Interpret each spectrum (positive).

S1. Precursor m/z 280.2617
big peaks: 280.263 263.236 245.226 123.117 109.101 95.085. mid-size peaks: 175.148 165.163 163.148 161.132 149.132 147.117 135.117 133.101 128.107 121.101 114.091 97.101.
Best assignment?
C18H34NO+; most likely C18H33NO as [M+H]+. No structure assigned. Likely class: Fatty Acyls. Confidence 0.87. It comes off at 44.8 min.
Fragment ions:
95.085 C7H11+ (C11H23NO lost)
97.101 C7H13+ (C11H21NO lost)
109.101 C8H13+ (C10H21NO lost)
114.091 C6H12NO+ (C12H22 lost)
121.101 C9H13+ (C9H21NO lost)
123.117 C9H15+ (C9H19NO lost)
128.107 C7H14NO+ (C11H20 lost)
133.101 C10H13+ (C8H21NO lost)
135.117 C10H15+ (C8H19NO lost)
147.117 C11H15+ (C7H19NO lost)
149.132 C11H17+ (C7H17NO lost)
163.148 C12H19+ (C6H15NO lost)
165.163 C12H21+ (C6H13NO lost)
245.226 C18H29+ (H2O + NH3 lost)
263.236 C18H31O+ (NH3 lost)
280.263 C18H34NO+ (precursor)

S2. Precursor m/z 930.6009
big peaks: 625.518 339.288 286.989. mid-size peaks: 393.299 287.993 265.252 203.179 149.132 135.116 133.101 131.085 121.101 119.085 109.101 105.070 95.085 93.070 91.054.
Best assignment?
A weak lead: PI 40:5, C49H85O13P, [M+NH4]+. Confidence 0.53. It comes off at 44.9 min.
Fragment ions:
91.054 C7H7+
93.070 C7H9+
95.085 C7H11+
105.070 C8H9+
109.101 C8H13+
119.085 C9H11+
121.101 C9H13+
131.085 C10H11+
133.101 C10H13+
135.116 C10H15+
149.132 C11H17+
203.179 C15H23+
265.252 C18H33O+
339.288 C21H39O3+
393.299 C24H41O4+

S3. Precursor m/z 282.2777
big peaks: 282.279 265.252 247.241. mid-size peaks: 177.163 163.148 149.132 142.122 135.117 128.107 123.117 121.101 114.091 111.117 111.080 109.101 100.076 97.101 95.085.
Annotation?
A weak lead: FA 18:1 amide, C18H35NO, [M+H]+. Confidence 0.53. It comes off at 45.0 min.
Fragment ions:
95.085 C7H11+ (C11H25NO lost)
97.101 C7H13+ (C11H23NO lost)
100.076 C5H10NO+ (C13H26 lost)
109.101 C8H13+ (C10H23NO lost)
111.080 C7H11O+ (C11H25N lost)
111.117 C8H15+ (C10H21NO lost)
114.091 C6H12NO+ (C12H24 lost)
121.101 C9H13+ (C9H23NO lost)
123.117 C9H15+ (C9H21NO lost)
128.107 C7H14NO+ (C11H22 lost)
135.117 C10H15+ (C8H21NO lost)
142.122 C8H16NO+ (C10H20 lost)
149.132 C11H17+ (C7H19NO lost)
247.241 C18H31+ (H2O + NH3 lost)
265.252 C18H33O+ (NH3 lost)
282.279 C18H36NO+ (precursor)

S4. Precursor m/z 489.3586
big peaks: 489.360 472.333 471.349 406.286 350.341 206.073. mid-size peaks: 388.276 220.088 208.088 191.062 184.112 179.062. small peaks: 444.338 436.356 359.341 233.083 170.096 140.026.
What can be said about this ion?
Candidate ion formulas, none certain: C30H50ClN2O+ 0.14. Mass differences fit NH3 to 472.333, H2O to 471.349. It comes off at 45.1 min.

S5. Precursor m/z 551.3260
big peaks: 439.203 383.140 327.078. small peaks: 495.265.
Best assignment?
[M+H]+ of C34H47O4P; best candidate, uncertain: bis(2,4-ditert-butylphenyl) phenyl phosphate, CC(C)(C)c1ccc(OP(=O)(Oc2ccccc2)Oc2ccc(C(C)(C)C)cc2C(C)(C)C)c(C(C)(C)C)c1. Likely class: Organic phosphoric acids and derivatives. Confidence 0.54. It comes off at 45.1 min.
Fragment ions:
327.078 C18H16O4P+
383.140 C22H24O4P+ (C12H24 lost)
439.203 C26H32O4P+ (C8H16 lost)
Structure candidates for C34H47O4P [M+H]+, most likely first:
54% bis(2,4-ditert-butylphenyl) phenyl phosphate, CC(C)(C)c1ccc(OP(=O)(Oc2ccccc2)Oc2ccc(C(C)(C)C)cc2C(C)(C)C)c(C(C)(C)C)c1
46% not listed

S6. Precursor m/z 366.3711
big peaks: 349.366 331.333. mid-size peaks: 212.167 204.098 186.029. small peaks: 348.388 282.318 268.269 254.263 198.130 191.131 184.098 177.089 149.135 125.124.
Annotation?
Composition C24H48NO+; not identified further. This scan alone may not settle the call. Much of the strong signal is not assigned to this ion. It comes off at 45.4 min.

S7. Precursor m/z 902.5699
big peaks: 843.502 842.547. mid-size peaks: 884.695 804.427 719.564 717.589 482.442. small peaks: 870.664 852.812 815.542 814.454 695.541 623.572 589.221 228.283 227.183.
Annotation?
Tentative composition C47H85NO13P+. This scan alone may not settle the call. Confidence 0.76. It comes off at 45.5 min.
Fragment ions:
695.541 C41H75O8+
719.564 C40H79O10+ (C7H6NO3P lost)
815.542 C44H80O11P+ (C3H5NO2 lost)
843.502 C44H76O13P+ (C3H9N lost)

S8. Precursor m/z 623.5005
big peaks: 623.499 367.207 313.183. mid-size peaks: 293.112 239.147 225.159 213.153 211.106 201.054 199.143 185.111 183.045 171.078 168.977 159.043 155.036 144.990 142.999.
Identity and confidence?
Composition C41H67O4+; not identified further. This scan alone may not settle the call. It comes off at 45.5 min.

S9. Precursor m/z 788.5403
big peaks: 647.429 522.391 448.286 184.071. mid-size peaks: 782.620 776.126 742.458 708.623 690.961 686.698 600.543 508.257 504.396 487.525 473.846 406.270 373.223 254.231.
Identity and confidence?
A weak lead: PS 36:2, C42H78NO10P, [M+H]+. Confidence 0.56. It comes off at 45.5 min.
Fragment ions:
373.223 C19H33O7+
406.270 C20H41NO5P+
487.525 C35H67+
522.391 C27H57NO6P+
647.429 C34H64O9P+ (C8H15NO lost)

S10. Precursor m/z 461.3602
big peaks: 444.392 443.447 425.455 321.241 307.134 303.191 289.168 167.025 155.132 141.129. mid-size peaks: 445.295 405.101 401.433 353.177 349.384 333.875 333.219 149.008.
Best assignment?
Tentative composition C29H49O4+. It comes off at 45.8 min.

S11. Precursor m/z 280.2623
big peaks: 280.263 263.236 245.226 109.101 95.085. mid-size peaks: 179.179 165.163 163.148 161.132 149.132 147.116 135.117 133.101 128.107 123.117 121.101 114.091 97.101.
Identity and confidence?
A weak lead: FA 18:2 amide, C18H33NO, [M+H]+. Confidence 0.69. It comes off at 45.8 min.
Fragment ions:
95.085 C7H11+ (C11H23NO lost)
97.101 C7H13+ (C11H21NO lost)
109.101 C8H13+ (C10H21NO lost)
114.091 C6H12NO+ (C12H22 lost)
121.101 C9H13+ (C9H21NO lost)
123.117 C9H15+ (C9H19NO lost)
128.107 C7H14NO+ (C11H20 lost)
133.101 C10H13+ (C8H21NO lost)
135.117 C10H15+ (C8H19NO lost)
147.116 C11H15+ (C7H19NO lost)
149.132 C11H17+ (C7H17NO lost)
163.148 C12H19+ (C6H15NO lost)
165.163 C12H21+ (C6H13NO lost)
179.179 C13H23+ (C5H11NO lost)
245.226 C18H29+ (H2O + NH3 lost)
263.236 C18H31O+ (NH3 lost)
280.263 C18H34NO+ (precursor)

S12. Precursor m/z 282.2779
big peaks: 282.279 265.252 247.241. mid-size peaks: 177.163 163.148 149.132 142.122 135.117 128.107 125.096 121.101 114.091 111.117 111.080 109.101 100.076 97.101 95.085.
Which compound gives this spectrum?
A weak lead: FA 18:1 amide, C18H35NO, [M+H]+. Confidence 0.51. It comes off at 46.1 min.
Fragment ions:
95.085 C7H11+ (C11H25NO lost)
97.101 C7H13+ (C11H23NO lost)
100.076 C5H10NO+ (C13H26 lost)
109.101 C8H13+ (C10H23NO lost)
111.080 C7H11O+ (C11H25N lost)
111.117 C8H15+ (C10H21NO lost)
114.091 C6H12NO+ (C12H24 lost)
121.101 C9H13+ (C9H23NO lost)
125.096 C8H13O+ (C10H23N lost)
128.107 C7H14NO+ (C11H22 lost)
135.117 C10H15+ (C8H21NO lost)
142.122 C8H16NO+ (C10H20 lost)
149.132 C11H17+ (C7H19NO lost)
247.241 C18H31+ (H2O + NH3 lost)
265.252 C18H33O+ (NH3 lost)
282.279 C18H36NO+ (precursor)

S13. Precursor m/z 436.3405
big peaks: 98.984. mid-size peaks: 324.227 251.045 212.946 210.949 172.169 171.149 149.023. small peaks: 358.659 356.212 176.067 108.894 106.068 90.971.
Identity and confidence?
Tentative composition C26H46NO4+. This scan alone may not settle the call. Much of the strong signal is not assigned to this ion. It comes off at 46.3 min.

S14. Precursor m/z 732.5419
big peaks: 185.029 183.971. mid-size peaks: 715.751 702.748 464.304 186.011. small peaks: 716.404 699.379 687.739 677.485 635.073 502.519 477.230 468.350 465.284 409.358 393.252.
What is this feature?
Tentative composition C40H77NO8P+. What was isolated is the M+2 isotope of that ion. It comes off at 46.4 min.

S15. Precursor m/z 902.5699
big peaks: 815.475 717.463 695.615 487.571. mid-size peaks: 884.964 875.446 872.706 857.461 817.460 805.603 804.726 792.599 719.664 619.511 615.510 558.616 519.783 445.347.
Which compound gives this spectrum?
Tentative composition C47H85NO13P+. This ion alone may not settle the call. It comes off at 46.5 min.

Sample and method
Organism or sample type: Mus musculus
Acquired on: LTQ Orbitrap Velos
Time: 6 days
Extract: MPLEx chloroform/methanol, lipid phase
Method: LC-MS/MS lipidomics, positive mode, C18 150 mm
Treatment: wild-type West Nile virus
Material: brain cortex
Strain: C57BL/6J
Project: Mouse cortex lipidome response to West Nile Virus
Keywords: omics, lipidomics, WNV
